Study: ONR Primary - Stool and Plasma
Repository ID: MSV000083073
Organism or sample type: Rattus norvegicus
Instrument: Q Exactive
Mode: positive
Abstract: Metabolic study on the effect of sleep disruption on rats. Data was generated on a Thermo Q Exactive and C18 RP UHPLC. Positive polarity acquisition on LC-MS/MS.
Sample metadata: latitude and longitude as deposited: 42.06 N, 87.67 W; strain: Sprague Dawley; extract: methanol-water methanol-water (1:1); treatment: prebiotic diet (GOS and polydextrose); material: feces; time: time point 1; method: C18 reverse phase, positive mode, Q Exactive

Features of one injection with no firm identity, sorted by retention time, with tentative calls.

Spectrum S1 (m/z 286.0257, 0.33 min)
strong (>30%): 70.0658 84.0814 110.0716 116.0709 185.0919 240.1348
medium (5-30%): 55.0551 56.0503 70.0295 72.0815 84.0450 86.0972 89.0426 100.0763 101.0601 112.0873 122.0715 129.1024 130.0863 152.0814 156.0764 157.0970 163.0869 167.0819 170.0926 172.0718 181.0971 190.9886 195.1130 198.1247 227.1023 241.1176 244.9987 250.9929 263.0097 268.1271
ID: Fragments with one fitting formula: 122.0715 C6H8N3+, 84.0814 C5H10N+, 84.0450 C4H6NO+, 72.0815 C4H10N+, 70.0658 C4H8N+, 70.0295 C3H4NO+, 56.0503 C3H6N+. No confident formula. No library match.

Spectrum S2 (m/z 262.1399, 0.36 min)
strong (>30%): 84.0814 [C5H10N+ (C5H10N2O5 lost)] 86.0970 [C5H12N+ (C5H8N2O5 lost)] 129.1025 [C6H13N2O+ (C4H7NO4 lost)] 130.0864 [C6H12NO2+ (C4H8N2O3 lost)] 147.1128 [C6H15N2O2+ (C4H5NO3 lost)] 179.0217
medium (5-30%): 70.0294 [C3H4NO+ (C7H16N2O4 lost)] 70.0659 [C4H8N+ (C6H12N2O5 lost)] 72.0815 [C4H10N+ (C6H10N2O5 lost)] 84.0451 [C4H6NO+ (C6H14N2O4 lost)] 85.0846 88.0398 [C3H6NO2+ (C7H14N2O3 lost)] 116.0710 [C5H10NO2+ (C5H10N2O3 lost)] 130.0502 [C5H8NO3+ (C5H12N2O2 lost)] 133.0165 135.0318 139.0865 [C7H11N2O+ (C3H9NO4 lost)] 148.0606 [C5H10NO4+ (C5H10N2O lost)] 151.0268 180.0257 182.0810 [C9H12NO3+ (CH8N2O2 lost)] 197.0322 199.1076 [C9H15N2O3+ (CH5NO2 lost)] 215.0216 216.0256 233.0326 234.0359 243.0173 244.0210 245.1122 262.1399 [C10H20N3O5+ precursor]
weak (<5%): 87.1004 131.0899 148.1169 175.1192 178.0255
ID: Tentatively Alpha-Aspartyl-lysine, NCCCCC(NC(=O)C(N)CC(=O)O)C(=O)O or a related isomer (C10H19N3O5, [M+H]+).
Chance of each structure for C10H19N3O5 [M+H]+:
  0.33 Alpha-Aspartyl-lysine, NCCCCC(NC(=O)C(N)CC(=O)O)C(=O)O
  0.05 H-Lys-Asp-OH, NCCCCC(N)C(=O)NC(CC(=O)O)C(=O)O
  0.62 none of these

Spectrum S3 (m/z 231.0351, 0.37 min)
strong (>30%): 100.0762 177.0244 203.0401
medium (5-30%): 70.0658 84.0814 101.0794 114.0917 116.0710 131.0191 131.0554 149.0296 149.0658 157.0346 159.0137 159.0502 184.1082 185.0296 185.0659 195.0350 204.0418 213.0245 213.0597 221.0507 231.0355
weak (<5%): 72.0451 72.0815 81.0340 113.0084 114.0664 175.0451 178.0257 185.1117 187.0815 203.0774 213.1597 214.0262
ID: Neutral losses: H2O to 213.0245, CO to 203.0401. Ranked ion formulas (unconfirmed): C9H12ClN2OS+ (52% of fragment height); C8H12N2O2PS+ (60% of fragment height). The first would be C9H11ClN2OS as [M+H]+. If C9H12ClN2OS+: main product ions: 213.0245 C9H10ClN2S+, 203.0401 C8H12ClN2S+, 177.0244 C6H10ClN2S+, 100.0762 C5H10NO+, 84.0814 C5H10N+, 70.0658 C4H8N+. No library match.
